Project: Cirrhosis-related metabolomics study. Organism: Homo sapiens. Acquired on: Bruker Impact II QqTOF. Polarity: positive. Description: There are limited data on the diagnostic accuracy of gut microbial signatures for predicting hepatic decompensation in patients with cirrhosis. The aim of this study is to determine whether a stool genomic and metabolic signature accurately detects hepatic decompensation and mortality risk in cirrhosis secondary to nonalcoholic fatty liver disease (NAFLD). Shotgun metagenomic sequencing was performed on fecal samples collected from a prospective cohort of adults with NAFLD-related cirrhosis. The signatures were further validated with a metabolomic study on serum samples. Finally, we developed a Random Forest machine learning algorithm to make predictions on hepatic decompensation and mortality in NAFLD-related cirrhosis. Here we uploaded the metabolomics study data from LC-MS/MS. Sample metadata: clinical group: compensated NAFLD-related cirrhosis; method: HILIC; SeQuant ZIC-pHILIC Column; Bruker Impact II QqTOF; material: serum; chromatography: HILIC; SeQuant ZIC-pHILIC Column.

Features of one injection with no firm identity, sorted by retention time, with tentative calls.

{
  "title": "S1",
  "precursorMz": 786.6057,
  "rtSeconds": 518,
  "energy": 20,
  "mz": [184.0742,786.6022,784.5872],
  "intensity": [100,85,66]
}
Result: Tentative composition C44H85NO8P+. This scan alone may not settle the call.
Annotated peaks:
- m/z 184.0742 C5H15NO4P+
- m/z 786.6022 precursor

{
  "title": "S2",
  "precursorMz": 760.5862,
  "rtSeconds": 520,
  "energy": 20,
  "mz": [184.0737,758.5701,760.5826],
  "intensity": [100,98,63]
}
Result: Probably PC 34:1, C42H82NO8P, as [M+H]+.
Annotated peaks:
- m/z 184.0737 C5H15NO4P+
- m/z 760.5826 precursor

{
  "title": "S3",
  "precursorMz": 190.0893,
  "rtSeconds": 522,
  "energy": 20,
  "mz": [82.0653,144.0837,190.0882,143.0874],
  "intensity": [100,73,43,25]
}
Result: Ion C8H16NO2S+, likely [M+H]+ of C8H15NO2S; structure open.
Annotated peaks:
- m/z 82.0653 C5H8N+ loss of C3H8O2S
- m/z 144.0837 C7H14NS+ loss of CH2O2

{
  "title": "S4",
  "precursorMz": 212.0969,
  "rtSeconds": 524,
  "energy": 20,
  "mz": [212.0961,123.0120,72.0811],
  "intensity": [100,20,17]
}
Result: Ion formula C7H18NO4S+; adduct and structure open. This scan alone may not settle the call.
Annotated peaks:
- m/z 72.0811 C4H10N+ loss of C3H8O4S
- m/z 123.0120 C3H7O3S+ loss of C4H11NO
- m/z 212.0961 precursor
Candidates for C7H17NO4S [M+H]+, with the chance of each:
- C[N+](C)(CCO)CCCS(=O)(=O)[O-]: 0.30
- not listed: 0.70

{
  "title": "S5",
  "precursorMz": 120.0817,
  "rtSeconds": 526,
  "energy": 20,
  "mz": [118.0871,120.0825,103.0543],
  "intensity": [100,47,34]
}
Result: Ion formula C8H10N+; adduct and structure open. This scan alone may not settle the call. Much of the strong signal is not assigned to this ion.

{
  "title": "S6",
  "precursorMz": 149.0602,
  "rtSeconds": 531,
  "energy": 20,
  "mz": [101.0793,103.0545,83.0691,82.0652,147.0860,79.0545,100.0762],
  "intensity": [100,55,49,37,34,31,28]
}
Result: Ion C9H9O2+, likely [M+H]+ of C9H8O2; structure open. Much of the strong signal is not assigned to this ion.

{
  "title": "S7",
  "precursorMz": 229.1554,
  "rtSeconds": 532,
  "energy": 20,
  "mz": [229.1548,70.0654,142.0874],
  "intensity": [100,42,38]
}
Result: Tentative composition C11H21N2O3+.
Annotated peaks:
- m/z 70.0654 C4H8N+ loss of C7H13NO3
- m/z 142.0874 C7H12NO2+ loss of C4H9NO
- m/z 229.1548 precursor

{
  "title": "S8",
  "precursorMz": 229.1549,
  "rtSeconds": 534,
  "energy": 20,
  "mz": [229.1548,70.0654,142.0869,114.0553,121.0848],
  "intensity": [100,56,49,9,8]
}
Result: Tentative composition C11H21N2O3+.
Annotated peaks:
- m/z 70.0654 C4H8N+ loss of C7H13NO3
- m/z 114.0553 C5H8NO2+ loss of C6H13NO
- m/z 121.0848 C5H13O3+ loss of C6H8N2
- m/z 142.0869 C7H12NO2+ loss of C4H9NO
- m/z 229.1548 precursor
